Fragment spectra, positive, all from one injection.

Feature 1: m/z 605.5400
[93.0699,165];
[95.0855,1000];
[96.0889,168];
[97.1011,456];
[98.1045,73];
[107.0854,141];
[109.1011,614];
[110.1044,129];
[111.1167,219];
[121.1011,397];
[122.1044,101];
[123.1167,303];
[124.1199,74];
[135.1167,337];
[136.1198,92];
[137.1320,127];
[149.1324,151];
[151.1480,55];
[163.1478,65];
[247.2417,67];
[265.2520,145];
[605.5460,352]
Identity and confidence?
Fragments with one fitting formula: 163.1478 C12H19+, 151.1480 C11H19+, 149.1324 C11H17+, 137.1320 C10H17+, 135.1167 C10H15+, 123.1167 C9H15+, 121.1011 C9H13+, 111.1167 C8H15+, 109.1011 C8H13+, 107.0854 C8H11+, 97.1011 C7H13+, 95.0855 C7H11+, 93.0699 C7H9+. Candidate ion formulas, none certain: C41H69N2O+ 0.18. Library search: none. Retention time: 27.1 min.

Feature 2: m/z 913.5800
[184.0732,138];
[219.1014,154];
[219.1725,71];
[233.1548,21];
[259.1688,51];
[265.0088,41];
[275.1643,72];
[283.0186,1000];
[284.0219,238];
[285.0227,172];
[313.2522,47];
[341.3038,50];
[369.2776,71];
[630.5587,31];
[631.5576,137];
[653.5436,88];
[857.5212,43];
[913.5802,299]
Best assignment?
Likely formula C47H87O13P ([M+Na]+, ion C47H87NaO13P+). Retention time: 27.4 min.
Assigned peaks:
913.5802 C47H87NaO13P+ precursor
341.3038 C21H41O3+
313.2522 C22H33O+
283.0186 C6H13NaO9P+
275.1643 C17H23O3+
265.0088 C6H11NaO8P+
259.1688 C17H23O2+
219.1725 C13H24NaO+
219.1014 C13H15O3+
184.0732 C9H12O4+•

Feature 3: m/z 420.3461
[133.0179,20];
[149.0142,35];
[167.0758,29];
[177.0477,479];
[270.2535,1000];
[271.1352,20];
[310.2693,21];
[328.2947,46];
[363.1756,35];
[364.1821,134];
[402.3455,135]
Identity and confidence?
Best ion formula, uncertain: C26H46NO3+. A better scan would help confirm this. Retention time: 27.3 min.

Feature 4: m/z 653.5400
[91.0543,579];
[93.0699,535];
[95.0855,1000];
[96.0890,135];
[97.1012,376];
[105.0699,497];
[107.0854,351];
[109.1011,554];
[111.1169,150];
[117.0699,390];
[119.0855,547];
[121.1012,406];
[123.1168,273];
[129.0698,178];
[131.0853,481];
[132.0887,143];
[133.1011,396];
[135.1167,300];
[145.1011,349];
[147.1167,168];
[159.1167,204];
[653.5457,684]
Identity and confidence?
Fragments with one fitting formula: 159.1167 C12H15+, 147.1167 C11H15+, 145.1011 C11H13+, 135.1167 C10H15+, 133.1011 C10H13+, 131.0853 C10H11+, 129.0698 C10H9+, 123.1168 C9H15+, 121.1012 C9H13+, 119.0855 C9H11+, 117.0699 C9H9+, 111.1169 C8H15+, 109.1011 C8H13+, 107.0854 C8H11+, 105.0699 C8H9+, 97.1012 C7H13+, 95.0855 C7H11+, 93.0699 C7H9+, 91.0543 C7H7+. Candidate ion formulas, none certain: C43H74O2P+ 0.11. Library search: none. Retention time: 25.9 min.

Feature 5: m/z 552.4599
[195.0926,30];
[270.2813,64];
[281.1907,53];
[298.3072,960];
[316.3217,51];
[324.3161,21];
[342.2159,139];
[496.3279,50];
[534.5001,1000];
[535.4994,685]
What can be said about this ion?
Best ion formula, uncertain: C33H62NO5+. A better scan would help confirm this. Much of the strong signal is not assigned to this ion. Retention time: 28.0 min.

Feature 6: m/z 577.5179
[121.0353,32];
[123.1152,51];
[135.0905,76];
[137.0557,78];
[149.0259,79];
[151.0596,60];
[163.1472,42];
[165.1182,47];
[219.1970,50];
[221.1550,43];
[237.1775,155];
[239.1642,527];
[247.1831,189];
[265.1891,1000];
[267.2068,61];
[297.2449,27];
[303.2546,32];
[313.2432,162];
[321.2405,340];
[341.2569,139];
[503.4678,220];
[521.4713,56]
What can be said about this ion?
Best ion formula, uncertain: C37H69O4+. A better scan would help confirm this. Retention time: 26.8 min.

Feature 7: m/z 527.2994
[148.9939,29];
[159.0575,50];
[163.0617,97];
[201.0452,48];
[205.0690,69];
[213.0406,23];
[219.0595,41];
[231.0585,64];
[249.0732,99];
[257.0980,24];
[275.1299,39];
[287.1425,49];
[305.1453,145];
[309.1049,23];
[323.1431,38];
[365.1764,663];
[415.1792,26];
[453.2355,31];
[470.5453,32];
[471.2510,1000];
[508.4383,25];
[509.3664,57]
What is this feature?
Best ion formula, uncertain: C31H43O7+. A better scan would help confirm this. Retention time: 27.6 min.

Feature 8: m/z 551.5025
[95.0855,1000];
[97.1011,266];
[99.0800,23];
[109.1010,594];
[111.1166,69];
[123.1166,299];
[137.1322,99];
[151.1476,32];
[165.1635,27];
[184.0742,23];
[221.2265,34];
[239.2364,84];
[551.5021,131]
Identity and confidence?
Composition C35H67O4+; not identified further. Retention time: 25.7 min.
Assigned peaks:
551.5021 C35H67O4+ precursor
239.2364 C16H31O+
137.1322 C10H17+
123.1166 C9H15+
111.1166 C8H15+
109.1010 C8H13+
97.1011 C7H13+
95.0855 C7H11+

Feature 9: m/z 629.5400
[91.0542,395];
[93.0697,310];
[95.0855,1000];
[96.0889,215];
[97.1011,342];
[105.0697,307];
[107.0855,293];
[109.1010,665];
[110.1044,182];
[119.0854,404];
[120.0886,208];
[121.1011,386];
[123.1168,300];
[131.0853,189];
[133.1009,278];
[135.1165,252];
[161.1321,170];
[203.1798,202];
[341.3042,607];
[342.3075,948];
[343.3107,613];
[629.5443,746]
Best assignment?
Fragments with one fitting formula: 161.1321 C12H17+, 135.1165 C10H15+, 133.1009 C10H13+, 131.0853 C10H11+, 123.1168 C9H15+, 121.1011 C9H13+, 119.0854 C9H11+, 109.1010 C8H13+, 107.0855 C8H11+, 105.0697 C8H9+, 97.1011 C7H13+, 95.0855 C7H11+, 93.0697 C7H9+, 91.0542 C7H7+. Formula: undetermined. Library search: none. Retention time: 26.2 min.

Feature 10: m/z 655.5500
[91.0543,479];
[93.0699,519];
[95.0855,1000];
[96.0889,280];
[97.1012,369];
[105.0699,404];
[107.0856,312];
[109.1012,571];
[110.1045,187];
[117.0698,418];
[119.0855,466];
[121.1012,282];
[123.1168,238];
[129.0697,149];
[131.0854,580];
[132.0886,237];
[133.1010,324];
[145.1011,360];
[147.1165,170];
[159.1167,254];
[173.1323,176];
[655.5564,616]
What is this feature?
Candidate ion formulas, none certain: C39H75O7+ 0.69. Top candidate: [M+H]+ of C39H74O7. Assuming C39H75O7+: fragment formulas: 173.1323 C13H17+, 159.1167 C12H15+, 147.1165 C11H15+, 145.1011 C11H13+, 133.1010 C10H13+, 131.0854 C10H11+, 129.0697 C10H9+, 123.1168 C9H15+, 121.1012 C9H13+, 119.0855 C9H11+, 117.0698 C9H9+, 109.1012 C8H13+, 107.0856 C8H11+, 105.0699 C8H9+, 97.1012 C7H13+, 95.0855 C7H11+, 93.0699 C7H9+, 91.0543 C7H7+. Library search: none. Retention time: 26.7 min.

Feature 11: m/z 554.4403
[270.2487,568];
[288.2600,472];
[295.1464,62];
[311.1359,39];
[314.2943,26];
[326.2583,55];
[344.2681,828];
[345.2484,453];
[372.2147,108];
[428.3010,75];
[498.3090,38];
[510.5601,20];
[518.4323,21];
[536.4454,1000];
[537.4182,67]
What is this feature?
Best ion formula, uncertain: C32H60NO6+. A better scan would help confirm this. Much of the strong signal is not assigned to this ion. Retention time: 25.7 min.

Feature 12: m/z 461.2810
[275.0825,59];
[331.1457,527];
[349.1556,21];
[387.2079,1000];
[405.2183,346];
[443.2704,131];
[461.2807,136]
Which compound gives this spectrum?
Neutral losses: H2O to 443.2704, C4H8 to 405.2183. Candidate ion formulas, none certain: C27H42O4P+ 0.36. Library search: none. Retention time: 25.7 min.

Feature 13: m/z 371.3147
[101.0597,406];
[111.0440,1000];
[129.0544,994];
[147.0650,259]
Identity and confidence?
[M+H]+ of C22H42O4, probably Di(2-ethylhexyl) adipate, CCCCC(CC)COC(=O)CCCCC(=O)OCC(CC)CCCC. Retention time: 26.3 min.
Assigned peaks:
147.0650 C6H11O4+
129.0544 C6H9O3+
111.0440 C6H7O2+
101.0597 C5H9O2+
Ranked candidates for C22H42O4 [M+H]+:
Di(2-ethylhexyl) adipate, CCCCC(CC)COC(=O)CCCCC(=O)OCC(CC)CCCC 0.76
Dioctyl adipate, CCCCCCCCOC(=O)CCCCC(=O)OCCCCCCCC 0.07
other 0.17

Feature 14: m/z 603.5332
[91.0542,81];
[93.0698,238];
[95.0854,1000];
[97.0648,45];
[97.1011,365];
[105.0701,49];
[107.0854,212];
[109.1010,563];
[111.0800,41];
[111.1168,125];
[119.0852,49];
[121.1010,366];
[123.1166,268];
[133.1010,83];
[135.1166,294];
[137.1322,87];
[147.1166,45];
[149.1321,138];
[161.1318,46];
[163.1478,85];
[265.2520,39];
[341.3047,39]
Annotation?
Likely formula C39H72O5 ([M+H-H2O]+, ion C39H71O4+). Retention time: 27.2 min.
Assigned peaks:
163.1478 C12H19+
161.1318 C12H17+
149.1321 C11H17+
147.1166 C11H15+
137.1322 C10H17+
135.1166 C10H15+
133.1010 C10H13+
123.1166 C9H15+
121.1010 C9H13+
119.0852 C9H11+
111.1168 C8H15+
111.0800 C7H11O+
109.1010 C8H13+
107.0854 C8H11+
105.0701 C8H9+
97.1011 C7H13+
97.0648 C6H9O+
95.0854 C7H11+
93.0698 C7H9+
91.0542 C7H7+

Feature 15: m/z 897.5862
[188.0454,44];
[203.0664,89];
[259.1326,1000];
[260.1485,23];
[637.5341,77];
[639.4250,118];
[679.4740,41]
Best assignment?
Best ion formula, uncertain: C49H86O12P+. Another ion of the same compound would help confirm this. Retention time: 27.0 min.
Assigned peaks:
639.4250 C32H64O10P+
259.1326 C16H19O3+

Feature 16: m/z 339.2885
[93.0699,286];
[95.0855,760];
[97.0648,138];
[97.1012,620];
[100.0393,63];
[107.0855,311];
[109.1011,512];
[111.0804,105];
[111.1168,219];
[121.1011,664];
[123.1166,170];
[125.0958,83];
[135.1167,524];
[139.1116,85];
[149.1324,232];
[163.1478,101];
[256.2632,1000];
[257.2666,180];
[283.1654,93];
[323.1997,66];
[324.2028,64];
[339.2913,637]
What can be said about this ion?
Composition C21H39O3+; not identified further. Retention time: 26.8 min.
Assigned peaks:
339.2913 C21H39O3+ precursor
163.1478 C12H19+
149.1324 C11H17+
139.1116 C9H15O+
135.1167 C10H15+
125.0958 C8H13O+
123.1166 C9H15+
121.1011 C9H13+
111.1168 C8H15+
111.0804 C7H11O+
109.1011 C8H13+
107.0855 C8H11+
97.1012 C7H13+
97.0648 C6H9O+
95.0855 C7H11+
93.0699 C7H9+

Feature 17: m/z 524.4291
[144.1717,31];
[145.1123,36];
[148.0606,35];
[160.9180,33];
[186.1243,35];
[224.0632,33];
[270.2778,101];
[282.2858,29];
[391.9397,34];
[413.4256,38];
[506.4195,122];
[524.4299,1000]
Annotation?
Best ion formula, uncertain: C31H58NO5+. Retention time: 25.2 min.
Assigned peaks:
524.4299 C31H58NO5+ precursor
506.4195 C31H56NO4+ (loss of H2O)
270.2778 C17H36NO+
148.0606 C5H10NO4+

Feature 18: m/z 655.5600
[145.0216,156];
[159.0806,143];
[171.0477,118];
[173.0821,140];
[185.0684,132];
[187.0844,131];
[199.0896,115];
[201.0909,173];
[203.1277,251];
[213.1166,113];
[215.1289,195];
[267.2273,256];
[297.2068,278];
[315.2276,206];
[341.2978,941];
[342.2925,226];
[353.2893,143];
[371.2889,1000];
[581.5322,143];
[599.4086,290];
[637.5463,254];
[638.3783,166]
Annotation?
Best ion formula, uncertain: C38H75N2O6+. Retention time: 27.9 min.

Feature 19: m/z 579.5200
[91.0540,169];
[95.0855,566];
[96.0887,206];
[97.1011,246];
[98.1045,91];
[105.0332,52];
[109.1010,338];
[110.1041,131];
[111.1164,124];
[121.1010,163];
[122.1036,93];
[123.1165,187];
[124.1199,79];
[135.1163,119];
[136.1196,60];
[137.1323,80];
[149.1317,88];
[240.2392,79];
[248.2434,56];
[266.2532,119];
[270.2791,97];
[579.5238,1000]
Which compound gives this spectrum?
Fragments with one fitting formula: 149.1317 C11H17+, 137.1323 C10H17+, 135.1163 C10H15+, 123.1165 C9H15+, 121.1010 C9H13+, 111.1164 C8H15+, 109.1010 C8H13+, 97.1011 C7H13+, 95.0855 C7H11+, 91.0540 C7H7+. Formula: undetermined. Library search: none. Retention time: 26.9 min.

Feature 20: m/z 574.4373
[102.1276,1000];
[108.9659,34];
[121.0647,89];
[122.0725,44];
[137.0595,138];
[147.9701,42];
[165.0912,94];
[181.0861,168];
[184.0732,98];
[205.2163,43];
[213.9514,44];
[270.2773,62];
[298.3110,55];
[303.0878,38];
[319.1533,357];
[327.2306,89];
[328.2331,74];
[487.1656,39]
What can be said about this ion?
Fragments with one fitting formula: 165.0912 C10H13O2+, 121.0647 C8H9O+, 102.1276 C6H16N+. Formula: undetermined. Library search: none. Retention time: 27.8 min.

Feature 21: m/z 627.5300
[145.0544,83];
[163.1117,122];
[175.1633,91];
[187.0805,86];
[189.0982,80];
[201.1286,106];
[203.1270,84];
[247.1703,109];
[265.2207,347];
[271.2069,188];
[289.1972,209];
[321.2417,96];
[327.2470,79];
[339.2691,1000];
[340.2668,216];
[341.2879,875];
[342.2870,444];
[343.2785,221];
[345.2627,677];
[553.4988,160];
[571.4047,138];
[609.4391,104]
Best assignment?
Best ion formula, uncertain: C41H71O4+. A better scan would help confirm this. Much of the strong signal is not assigned to this ion. Retention time: 25.5 min.

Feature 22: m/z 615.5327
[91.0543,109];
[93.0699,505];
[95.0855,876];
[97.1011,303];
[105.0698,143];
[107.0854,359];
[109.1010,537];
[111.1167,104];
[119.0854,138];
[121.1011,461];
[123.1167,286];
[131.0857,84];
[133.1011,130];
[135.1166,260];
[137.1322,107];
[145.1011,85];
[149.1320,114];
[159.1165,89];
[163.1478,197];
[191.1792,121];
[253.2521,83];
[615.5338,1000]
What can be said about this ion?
Best ion formula, uncertain: C40H71O4+. Retention time: 26.2 min.
Assigned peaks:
615.5338 C40H71O4+ precursor
253.2521 C17H33O+
191.1792 C14H23+
163.1478 C12H19+
159.1165 C12H15+
149.1320 C11H17+
145.1011 C11H13+
137.1322 C10H17+
135.1166 C10H15+
133.1011 C10H13+
131.0857 C10H11+
123.1167 C9H15+
121.1011 C9H13+
119.0854 C9H11+
111.1167 C8H15+
109.1010 C8H13+
107.0854 C8H11+
105.0698 C8H9+
97.1011 C7H13+
95.0855 C7H11+
93.0699 C7H9+
91.0543 C7H7+

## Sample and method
Species: Homo sapiens
Acquired on: LTQ Orbitrap Velos
Preparation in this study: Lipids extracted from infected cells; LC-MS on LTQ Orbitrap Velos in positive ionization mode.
Sample metadata: material: cells; strain: 2B4; method: lipidomics, positive ionization, LTQ Orbitrap Velos; dose: MOI 5; time: 60 h post-infection; treatment: icSARS-CoV infection
Dataset: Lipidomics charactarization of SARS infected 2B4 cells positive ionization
